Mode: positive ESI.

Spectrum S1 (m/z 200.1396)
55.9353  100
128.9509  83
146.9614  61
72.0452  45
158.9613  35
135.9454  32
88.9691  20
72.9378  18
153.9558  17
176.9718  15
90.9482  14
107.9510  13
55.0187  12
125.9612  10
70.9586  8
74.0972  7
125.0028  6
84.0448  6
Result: Reads as inorganic or metal-containing ion. A better scan would help confirm this. Estimated probability 0.78. Elutes at 4.3 min.

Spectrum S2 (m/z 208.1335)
149.0598  100 (C9H9O2+ loss of C3H9N)
208.1332  71 (C12H18NO2+ (precursor))
107.0496  30 (C7H7O+ loss of C5H11NO)
58.0659  23 (C3H8N+ loss of C9H10O2)
184.9694  19
60.0816  16 (C3H10N+ loss of C9H8O2)
105.0703  9 (C8H9+ loss of C4H9NO2)
84.9604  7
174.9853  6
68.9847  3
79.0549  3
55.0189  3
Result: The ion is C12H18NO2+. A better scan would help confirm this. Estimated probability 0.95. Elutes at 4.4 min.

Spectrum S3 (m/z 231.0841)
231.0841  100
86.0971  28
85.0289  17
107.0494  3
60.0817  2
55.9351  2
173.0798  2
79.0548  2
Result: Fragments with one fitting formula: 107.0494 C7H7O+, 79.0548 C6H7+. Elutes at 4.5 min.

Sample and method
Organism or sample type: Mus musculus domesticus
Mass spectrometer: Q Exactive
Study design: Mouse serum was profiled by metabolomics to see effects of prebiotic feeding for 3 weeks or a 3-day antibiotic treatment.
Run details: material: serum
Dataset: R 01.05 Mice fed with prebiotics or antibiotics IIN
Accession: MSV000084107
